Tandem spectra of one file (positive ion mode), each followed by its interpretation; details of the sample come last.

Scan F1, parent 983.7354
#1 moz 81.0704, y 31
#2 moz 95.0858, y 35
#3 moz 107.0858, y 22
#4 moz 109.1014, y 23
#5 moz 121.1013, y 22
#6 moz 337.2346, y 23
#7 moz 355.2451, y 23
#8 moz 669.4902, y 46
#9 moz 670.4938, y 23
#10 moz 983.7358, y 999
Small ions: 109.1014 C8H13+, 107.0858 C8H11+, 95.0858 C7H11+, 81.0704 C6H9+. Observed at 9.2 min.

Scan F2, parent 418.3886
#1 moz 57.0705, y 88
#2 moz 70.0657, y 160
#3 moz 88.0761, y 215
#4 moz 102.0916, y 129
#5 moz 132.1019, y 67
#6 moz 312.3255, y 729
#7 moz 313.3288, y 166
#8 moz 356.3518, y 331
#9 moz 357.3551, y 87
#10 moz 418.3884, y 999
Tentative composition C24H52NO4+. (p = 0.89). Observed at 9.2 min.
Peak assignments: 418.3884 C24H52NO4+ precursor | 356.3518 C22H46NO2+ loss of C2H6O2 | 312.3255 C20H42NO+ | 132.1019 C6H14NO2+ | 102.0916 C5H12NO+ | 88.0761 C4H10NO+ | 70.0657 C4H8N+ | 57.0705 C4H9+

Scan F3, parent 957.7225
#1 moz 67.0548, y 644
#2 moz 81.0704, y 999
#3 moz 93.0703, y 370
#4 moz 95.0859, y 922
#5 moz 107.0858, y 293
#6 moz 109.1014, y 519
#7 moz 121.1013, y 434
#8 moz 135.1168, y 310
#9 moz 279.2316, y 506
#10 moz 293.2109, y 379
Small ions: 109.1014 C8H13+, 107.0858 C8H11+, 95.0859 C7H11+, 93.0703 C7H9+, 81.0704 C6H9+. Observed at 9.2 min.

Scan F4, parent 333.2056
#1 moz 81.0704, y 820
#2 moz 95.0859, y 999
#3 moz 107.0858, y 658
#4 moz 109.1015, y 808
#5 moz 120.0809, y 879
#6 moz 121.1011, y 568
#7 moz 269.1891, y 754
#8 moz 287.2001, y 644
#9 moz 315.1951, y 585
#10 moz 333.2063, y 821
Losses from the precursor: H2O to 315.1951, CH2O2 to 287.2001, CH2O2 + H2O to 269.1891. Small ions: 120.0809 C8H10N+, 109.1015 C8H13+, 107.0858 C8H11+, 95.0859 C7H11+, 81.0704 C6H9+. Possible markers: 120.0809 (phenylalanine immonium). Observed at 9.2 min.

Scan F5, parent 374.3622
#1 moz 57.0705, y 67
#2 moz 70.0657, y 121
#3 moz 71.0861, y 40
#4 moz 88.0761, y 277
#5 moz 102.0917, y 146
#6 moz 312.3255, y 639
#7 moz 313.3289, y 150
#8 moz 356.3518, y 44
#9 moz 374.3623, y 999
[M+H]+ of C22H47NO3; a weak lead is 2-[hexadecyl-[2-(2-hydroxyethoxy)ethyl]amino]ethanol, CCCCCCCCCCCCCCCCN(CCO)CCOCCO or something close to it. (p = 0.61). Observed at 9.1 min.
Candidates for C22H47NO3 [M+H]+, with the chance of each: 2-[hexadecyl-[2-(2-hydroxyethoxy)ethyl]amino]ethanol, CCCCCCCCCCCCCCCCN(CCO)CCOCCO, p=61% | not listed, p=39%
Peak assignments: 374.3623 C22H48NO3+ precursor | 356.3518 C22H46NO2+ loss of H2O | 312.3255 C20H42NO+ loss of C2H6O2 | 102.0917 C5H12NO+ | 88.0761 C4H10NO+ | 71.0861 C5H11+ | 70.0657 C4H8N+ | 57.0705 C4H9+

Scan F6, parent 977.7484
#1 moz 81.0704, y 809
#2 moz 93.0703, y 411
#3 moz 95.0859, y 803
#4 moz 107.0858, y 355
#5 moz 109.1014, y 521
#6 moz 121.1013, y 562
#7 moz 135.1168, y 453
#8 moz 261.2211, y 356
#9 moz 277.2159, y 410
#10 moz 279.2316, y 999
Small ions: 109.1014 C8H13+, 107.0858 C8H11+, 95.0859 C7H11+, 93.0703 C7H9+, 81.0704 C6H9+. Observed at 9.1 min.

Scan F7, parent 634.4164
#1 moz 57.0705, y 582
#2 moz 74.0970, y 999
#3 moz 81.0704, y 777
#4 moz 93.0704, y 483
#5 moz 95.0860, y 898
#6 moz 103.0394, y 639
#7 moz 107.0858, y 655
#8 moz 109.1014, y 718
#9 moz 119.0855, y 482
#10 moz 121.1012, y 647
Small ions: 119.0855 C9H11+, 109.1014 C8H13+, 107.0858 C8H11+, 103.0394 C4H7O3+, 95.0860 C7H11+, 93.0704 C7H9+, 81.0704 C6H9+. Observed at 9.2 min.

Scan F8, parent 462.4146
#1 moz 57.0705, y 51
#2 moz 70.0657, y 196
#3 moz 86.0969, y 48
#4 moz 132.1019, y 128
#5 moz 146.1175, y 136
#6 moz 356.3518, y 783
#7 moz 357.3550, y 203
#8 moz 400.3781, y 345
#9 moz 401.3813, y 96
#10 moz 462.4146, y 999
Likely formula C26H55NO5 ([M+H]+, ion C26H56NO5+). (p = 0.77). Observed at 9.1 min.
Candidates for C26H55NO5 [M+H]+, with the chance of each: CCCCCCCCCCCCCCCCN(CCOCCO)CCOCCOCCO (in silico), p=22% | not listed, p=78%
Peak assignments: 462.4146 C26H56NO5+ precursor | 400.3781 C24H50NO3+ loss of C2H6O2 | 356.3518 C22H46NO2+ | 146.1175 C7H16NO2+ | 132.1019 C6H14NO2+ | 86.0969 C5H12N+ | 70.0657 C4H8N+ | 57.0705 C4H9+

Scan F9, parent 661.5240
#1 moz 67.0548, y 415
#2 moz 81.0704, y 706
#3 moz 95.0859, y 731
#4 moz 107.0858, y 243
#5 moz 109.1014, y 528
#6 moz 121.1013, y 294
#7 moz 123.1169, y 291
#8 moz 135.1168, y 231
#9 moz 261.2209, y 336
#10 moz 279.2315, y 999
Small ions: 109.1014 C8H13+, 107.0858 C8H11+, 95.0859 C7H11+, 81.0704 C6H9+. Observed at 9.1 min.

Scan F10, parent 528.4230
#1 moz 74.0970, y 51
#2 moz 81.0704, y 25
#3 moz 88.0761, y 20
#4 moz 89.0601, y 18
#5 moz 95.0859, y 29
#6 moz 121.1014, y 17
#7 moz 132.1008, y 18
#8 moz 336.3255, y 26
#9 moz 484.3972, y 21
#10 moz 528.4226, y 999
Small ions: 95.0859 C7H11+, 89.0601 C4H9O2+, 88.0761 C4H10NO+, 74.0970 C4H12N+. Possible markers: 89.0601 (polyethylene glycol unit). Observed at 9.2 min.

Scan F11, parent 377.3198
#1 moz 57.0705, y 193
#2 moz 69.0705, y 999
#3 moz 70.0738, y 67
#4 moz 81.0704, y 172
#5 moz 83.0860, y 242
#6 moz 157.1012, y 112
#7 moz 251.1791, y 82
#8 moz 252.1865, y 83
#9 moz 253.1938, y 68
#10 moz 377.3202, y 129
Likely formula C28H44O2 ([M+H-2H2O]+, ion C28H41+). Likely class: Steroids and steroid derivatives. (p = 0.83). Observed at 9.2 min.
Candidates for C28H44O2 [M+H-2H2O]+, with the chance of each: 5,6-Epoxyergosterol, CC(C)C(C)C=CC(C)C1CCC2C3=CC4OC45CC(O)CCC5(C)C3CCC21C, p=10% | CC(C)C(C)C=CC(C)C1CCC2C3=CCC4(O)CC(O)CCC4(C)C3=CCC21C (in silico), p=4% | CC(C)C(C)C=CC(C)C1CCC2C3=CC(O)C4=CC(O)CCC4(C)C3CCC21C (in silico), p=4% | not listed, p=82%
Peak assignments: 377.3202 C28H41+ precursor | 251.1791 C19H23+ | 157.1012 C12H13+ | 83.0860 C6H11+ | 81.0704 C6H9+ | 69.0705 C5H9+ | 57.0705 C4H9+

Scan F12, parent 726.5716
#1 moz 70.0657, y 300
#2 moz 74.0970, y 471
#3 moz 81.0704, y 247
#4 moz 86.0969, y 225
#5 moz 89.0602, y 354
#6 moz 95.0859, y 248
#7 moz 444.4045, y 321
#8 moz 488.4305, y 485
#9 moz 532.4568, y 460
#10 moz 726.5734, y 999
Small ions: 95.0859 C7H11+, 89.0602 C4H9O2+, 86.0969 C5H12N+, 81.0704 C6H9+. Possible markers: 89.0602 (polyethylene glycol unit), 86.0969 (leucine or isoleucine immonium). Observed at 9.1 min.

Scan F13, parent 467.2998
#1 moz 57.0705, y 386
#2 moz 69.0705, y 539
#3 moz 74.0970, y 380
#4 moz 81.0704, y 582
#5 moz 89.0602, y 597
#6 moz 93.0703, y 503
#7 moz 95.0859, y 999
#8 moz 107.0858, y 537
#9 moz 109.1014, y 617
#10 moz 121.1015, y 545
Tentative composition C26H43O7+. Another ion of the same compound would help confirm this. (p = 0.82). Observed at 9.2 min.
Peak assignments: 109.1014 C8H13+ | 107.0858 C8H11+ | 95.0859 C7H11+ | 93.0703 C7H9+ | 81.0704 C6H9+ | 69.0705 C5H9+ | 57.0705 C4H9+

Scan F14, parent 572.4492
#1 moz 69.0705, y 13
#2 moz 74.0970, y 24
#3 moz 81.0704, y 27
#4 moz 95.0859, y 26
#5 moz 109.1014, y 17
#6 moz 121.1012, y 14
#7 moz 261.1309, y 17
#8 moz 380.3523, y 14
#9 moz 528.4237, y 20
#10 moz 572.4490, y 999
Small ions: 109.1014 C8H13+, 95.0859 C7H11+, 81.0704 C6H9+. Observed at 9.1 min.

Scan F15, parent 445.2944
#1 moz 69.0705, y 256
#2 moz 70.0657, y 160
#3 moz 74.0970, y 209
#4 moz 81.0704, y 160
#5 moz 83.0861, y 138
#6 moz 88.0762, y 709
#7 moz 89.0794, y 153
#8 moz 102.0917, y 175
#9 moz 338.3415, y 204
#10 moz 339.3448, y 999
Small ions: 102.0917 C5H12NO+, 88.0762 C4H10NO+, 83.0861 C6H11+, 81.0704 C6H9+. Observed at 9.2 min.

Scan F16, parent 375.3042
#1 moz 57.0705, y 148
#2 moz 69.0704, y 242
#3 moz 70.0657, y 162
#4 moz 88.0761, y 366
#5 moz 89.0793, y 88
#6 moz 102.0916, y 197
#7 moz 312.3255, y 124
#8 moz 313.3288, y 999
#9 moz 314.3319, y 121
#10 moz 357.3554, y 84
Small ions: 102.0916 C5H12NO+, 88.0761 C4H10NO+. Observed at 9.1 min.

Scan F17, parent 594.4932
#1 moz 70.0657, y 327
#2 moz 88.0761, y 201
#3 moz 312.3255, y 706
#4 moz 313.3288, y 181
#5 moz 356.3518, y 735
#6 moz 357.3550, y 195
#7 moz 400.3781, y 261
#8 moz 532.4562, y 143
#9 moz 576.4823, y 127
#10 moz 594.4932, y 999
Small ions: 88.0761 C4H10NO+. Observed at 9.1 min.

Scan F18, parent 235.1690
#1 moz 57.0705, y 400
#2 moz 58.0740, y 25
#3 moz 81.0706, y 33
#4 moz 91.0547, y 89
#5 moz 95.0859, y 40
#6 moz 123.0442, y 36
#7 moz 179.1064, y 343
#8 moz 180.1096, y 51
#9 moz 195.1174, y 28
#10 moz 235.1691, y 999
[M+H]+ of C15H22O2, probably 3,5-Ditert-butyl-4-hydroxybenzaldehyde, CC(C)(C)c1cc(C=O)cc(C(C)(C)C)c1O. (p = 0.81). Observed at 9.1 min.
Candidates for C15H22O2 [M+H]+, with the chance of each: 3,5-Ditert-butyl-4-hydroxybenzaldehyde, CC(C)(C)c1cc(C=O)cc(C(C)(C)C)c1O, p=81% | 3,5-Di-tert-butylsalicylaldehyde, CC(C)(C)c1cc(C=O)c(O)c(C(C)(C)C)c1, p=6% | not listed, p=13%
Peak assignments: 235.1691 C15H23O2+ precursor | 179.1064 C11H15O2+ (piece *c1cc(C=O)cc(C(C)(C)C)c1O) | 123.0442 C7H7O2+ | 95.0859 C7H11+ | 91.0547 C7H7+ benzyl/tropylium | 81.0706 C6H9+ | 57.0705 C4H9+ (piece *C(C)(C)C)

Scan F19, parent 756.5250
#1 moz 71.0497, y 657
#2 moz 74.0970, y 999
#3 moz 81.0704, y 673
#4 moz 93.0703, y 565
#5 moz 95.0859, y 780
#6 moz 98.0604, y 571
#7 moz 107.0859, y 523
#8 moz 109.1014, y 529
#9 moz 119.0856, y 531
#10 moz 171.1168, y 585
Small ions: 171.1168 C13H15+, 119.0856 C9H11+, 109.1014 C8H13+, 107.0859 C8H11+, 98.0604 C5H8NO+, 95.0859 C7H11+, 93.0703 C7H9+. Observed at 9.1 min.

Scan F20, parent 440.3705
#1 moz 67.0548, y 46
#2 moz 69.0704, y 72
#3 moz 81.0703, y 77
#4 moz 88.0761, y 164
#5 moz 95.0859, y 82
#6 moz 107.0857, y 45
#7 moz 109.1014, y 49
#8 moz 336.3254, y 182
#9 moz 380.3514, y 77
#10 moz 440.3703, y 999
Likely formula C24H51NO4 ([M+Na]+, ion C24H51NNaO4+). Likely class: Organonitrogen compounds. Another ion of the same compound would help confirm this. (p = 0.87). Observed at 9.1 min.
Peak assignments: 440.3703 C24H51NNaO4+ precursor | 109.1014 C8H13+ | 107.0857 C8H11+ | 95.0859 C7H11+ | 88.0761 C4H10NO+ | 81.0703 C6H9+ | 69.0704 C5H9+ | 67.0548 C5H7+

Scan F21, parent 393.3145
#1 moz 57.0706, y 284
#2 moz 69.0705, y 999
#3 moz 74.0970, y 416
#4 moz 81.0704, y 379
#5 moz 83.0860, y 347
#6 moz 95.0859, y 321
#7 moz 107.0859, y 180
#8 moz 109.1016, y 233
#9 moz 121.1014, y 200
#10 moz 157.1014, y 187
Tentative composition C28H41O+. (p = 0.54). Observed at 9.2 min.
Peak assignments: 157.1014 C12H13+ | 109.1016 C8H13+ | 107.0859 C8H11+ | 95.0859 C7H11+ | 83.0860 C6H11+ | 81.0704 C6H9+ | 69.0705 C5H9+ | 57.0706 C4H9+

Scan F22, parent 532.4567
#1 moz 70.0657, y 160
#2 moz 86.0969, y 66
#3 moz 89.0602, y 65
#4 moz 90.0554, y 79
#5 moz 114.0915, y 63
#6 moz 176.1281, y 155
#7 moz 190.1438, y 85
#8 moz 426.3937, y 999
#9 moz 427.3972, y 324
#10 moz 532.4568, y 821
Tentative composition C30H62NO6+. A better scan would help confirm this. (p = 0.69). Observed at 9.2 min.
Peak assignments: 532.4568 C30H62NO6+ precursor | 426.3937 C26H52NO3+ | 190.1438 C9H20NO3+ | 176.1281 C8H18NO3+ | 114.0915 C6H12NO+ | 90.0554 C3H8NO2+ | 86.0969 C5H12N+ | 70.0657 C4H8N+

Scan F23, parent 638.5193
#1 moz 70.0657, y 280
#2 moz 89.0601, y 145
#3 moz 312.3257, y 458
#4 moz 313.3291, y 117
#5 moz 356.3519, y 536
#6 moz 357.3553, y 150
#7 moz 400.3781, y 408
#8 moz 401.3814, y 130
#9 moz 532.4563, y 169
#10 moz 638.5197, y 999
Ranked ion formulas (unconfirmed): C34H72NO9+ (score 0.90, explains 71%). The first would be C34H71NO9 as [M+H]+. Under C34H72NO9+: assigned ions: 532.4563 C30H62NO6+, 400.3781 C24H50NO3+, 356.3519 C22H46NO2+, 312.3257 C20H42NO+, 70.0657 C4H8N+. Observed at 9.1 min.

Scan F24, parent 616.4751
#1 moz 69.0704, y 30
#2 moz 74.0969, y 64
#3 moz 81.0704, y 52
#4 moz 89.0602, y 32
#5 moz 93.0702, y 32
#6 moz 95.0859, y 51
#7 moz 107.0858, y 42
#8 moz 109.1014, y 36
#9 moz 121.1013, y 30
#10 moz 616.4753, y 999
Small ions: 109.1014 C8H13+, 107.0858 C8H11+, 95.0859 C7H11+, 93.0702 C7H9+, 89.0602 C4H9O2+, 81.0704 C6H9+, 74.0969 C4H12N+, 69.0704 C5H9+. Possible markers: 89.0602 (polyethylene glycol unit). Observed at 9.1 min.

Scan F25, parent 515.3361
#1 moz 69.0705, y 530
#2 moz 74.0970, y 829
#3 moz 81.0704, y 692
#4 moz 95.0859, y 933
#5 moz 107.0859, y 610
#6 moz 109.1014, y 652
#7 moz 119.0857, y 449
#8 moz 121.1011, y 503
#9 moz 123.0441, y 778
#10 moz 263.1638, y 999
Tentative composition C31H47O6+. (p = 0.81). Observed at 9.2 min.
Peak assignments: 263.1638 C16H23O3+ | 123.0441 C7H7O2+ | 119.0857 C9H11+ | 109.1014 C8H13+ | 107.0859 C8H11+ | 95.0859 C7H11+ | 81.0704 C6H9+ | 69.0705 C5H9+

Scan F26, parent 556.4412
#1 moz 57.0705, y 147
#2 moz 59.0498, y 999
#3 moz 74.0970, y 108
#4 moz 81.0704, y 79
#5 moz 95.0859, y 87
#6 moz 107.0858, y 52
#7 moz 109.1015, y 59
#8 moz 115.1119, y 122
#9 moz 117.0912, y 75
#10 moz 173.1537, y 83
[M+NH4]+ of C28H58O9; a weak lead is Octaethylene glycol monododecyl ether, CCCCCCCCCCCCOCCOCCOCCOCCOCCOCCOCCOCCO or something close to it. Likely class: Organooxygen compounds. A better scan would help confirm this. (p = 0.65). Observed at 9.2 min.
Candidates for C28H58O9 [M+NH4]+, with the chance of each: Octaethylene glycol monododecyl ether, CCCCCCCCCCCCOCCOCCOCCOCCOCCOCCOCCOCCO, p=65% | not listed, p=35%
Peak assignments: 173.1537 C10H21O2+ | 117.0912 C6H13O2+ | 115.1119 C7H15O+ | 109.1015 C8H13+ | 107.0858 C8H11+ | 95.0859 C7H11+ | 81.0704 C6H9+ | 59.0498 C3H7O+ | 57.0705 C4H9+

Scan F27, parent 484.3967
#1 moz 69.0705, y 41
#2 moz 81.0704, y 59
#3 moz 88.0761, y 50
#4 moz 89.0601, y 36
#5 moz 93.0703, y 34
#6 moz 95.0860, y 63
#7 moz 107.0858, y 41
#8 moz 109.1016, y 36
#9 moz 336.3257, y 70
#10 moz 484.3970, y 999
Small ions: 109.1016 C8H13+, 107.0858 C8H11+, 95.0860 C7H11+, 93.0703 C7H9+, 89.0601 C4H9O2+, 88.0761 C4H10NO+, 81.0704 C6H9+. Possible markers: 89.0601 (polyethylene glycol unit). Observed at 9.2 min.

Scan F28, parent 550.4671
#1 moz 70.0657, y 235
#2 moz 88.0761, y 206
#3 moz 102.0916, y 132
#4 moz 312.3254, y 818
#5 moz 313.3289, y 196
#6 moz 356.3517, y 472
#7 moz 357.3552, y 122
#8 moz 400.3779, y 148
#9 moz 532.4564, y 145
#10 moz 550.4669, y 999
Losses from the precursor: H2O to 532.4564. Ranked ion formulas (unconfirmed): C30H64NO7+ (score 0.87, explains 60%). The first would be C30H63NO7 as [M+H]+. Under C30H64NO7+: peaks explained: 532.4564 C30H62NO6+, 400.3779 C24H50NO3+, 356.3517 C22H46NO2+, 312.3254 C20H42NO+, 102.0916 C5H12NO+, 88.0761 C4H10NO+, 70.0657 C4H8N+. Observed at 9.2 min.

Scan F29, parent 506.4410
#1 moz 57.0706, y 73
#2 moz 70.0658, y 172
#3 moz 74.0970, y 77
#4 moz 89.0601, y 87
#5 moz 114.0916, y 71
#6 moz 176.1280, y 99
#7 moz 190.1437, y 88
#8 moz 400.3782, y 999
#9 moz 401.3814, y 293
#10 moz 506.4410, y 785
Tentative composition C28H60NO6+. (p = 0.58). Observed at 9.1 min.
Candidates for C28H59NO6 [M+H]+, with the chance of each: CCCCCCCCCCCCCCCCN(CCOCCOCCO)CCOCCOCCO, p=14% | not listed, p=86%
Peak assignments: 506.4410 C28H60NO6+ precursor | 400.3782 C24H50NO3+ | 190.1437 C9H20NO3+ | 176.1280 C8H18NO3+ | 114.0916 C6H12NO+ | 74.0970 C4H12N+ | 70.0658 C4H8N+ | 57.0706 C4H9+

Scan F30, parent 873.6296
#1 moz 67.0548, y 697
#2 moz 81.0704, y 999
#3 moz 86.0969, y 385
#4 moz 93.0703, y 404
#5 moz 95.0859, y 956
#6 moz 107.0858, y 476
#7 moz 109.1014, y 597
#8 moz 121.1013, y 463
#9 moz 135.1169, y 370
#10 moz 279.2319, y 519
Small ions: 109.1014 C8H13+, 107.0858 C8H11+, 95.0859 C7H11+, 93.0703 C7H9+, 86.0969 C5H12N+, 81.0704 C6H9+. Possible markers: 86.0969 (leucine or isoleucine immonium). Observed at 9.2 min.

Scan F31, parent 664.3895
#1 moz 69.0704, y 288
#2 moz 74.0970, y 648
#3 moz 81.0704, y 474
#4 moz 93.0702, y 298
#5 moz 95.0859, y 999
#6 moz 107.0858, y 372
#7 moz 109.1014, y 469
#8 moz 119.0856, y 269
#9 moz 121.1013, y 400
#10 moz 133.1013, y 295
Tentative composition C32H58NO13+. (p = 0.63). Observed at 9.2 min.
Peak assignments: 119.0856 C9H11+ | 109.1014 C8H13+ | 107.0858 C8H11+ | 95.0859 C7H11+ | 93.0702 C7H9+ | 81.0704 C6H9+ | 69.0704 C5H9+

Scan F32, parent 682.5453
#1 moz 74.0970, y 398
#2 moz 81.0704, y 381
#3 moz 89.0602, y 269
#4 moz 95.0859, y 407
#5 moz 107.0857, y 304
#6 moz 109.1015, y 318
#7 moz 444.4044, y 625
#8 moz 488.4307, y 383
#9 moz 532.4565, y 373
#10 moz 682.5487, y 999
Small ions: 109.1015 C8H13+, 107.0857 C8H11+, 95.0859 C7H11+, 89.0602 C4H9O2+, 81.0704 C6H9+. Possible markers: 89.0602 (polyethylene glycol unit). Observed at 9.2 min.

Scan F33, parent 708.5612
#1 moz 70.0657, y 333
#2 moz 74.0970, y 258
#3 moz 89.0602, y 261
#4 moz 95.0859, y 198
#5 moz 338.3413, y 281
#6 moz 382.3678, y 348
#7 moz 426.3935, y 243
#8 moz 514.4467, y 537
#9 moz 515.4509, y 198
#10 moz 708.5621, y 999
Small ions: 95.0859 C7H11+, 89.0602 C4H9O2+. Possible markers: 89.0602 (polyethylene glycol unit). Observed at 9.2 min.

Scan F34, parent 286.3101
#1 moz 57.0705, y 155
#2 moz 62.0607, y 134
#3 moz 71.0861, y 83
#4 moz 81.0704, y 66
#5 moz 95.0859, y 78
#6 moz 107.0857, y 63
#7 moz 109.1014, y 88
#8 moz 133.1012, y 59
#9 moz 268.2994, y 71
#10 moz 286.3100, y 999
Tentative composition C18H40NO+. Observed at 9.1 min.

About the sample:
Source given for the study: environmental samples
Instrument: Q Exactive HF
Preparation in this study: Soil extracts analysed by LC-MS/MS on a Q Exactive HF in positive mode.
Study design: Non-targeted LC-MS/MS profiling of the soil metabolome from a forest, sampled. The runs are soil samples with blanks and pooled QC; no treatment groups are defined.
Method: positive mode LC-MS/MS, Q Exactive HF
Setting: forest
Material: forest soil
Project: Tuebingen Forest Soil Meta-Metabolome
Keywords: Soil, Meta-Metabolome
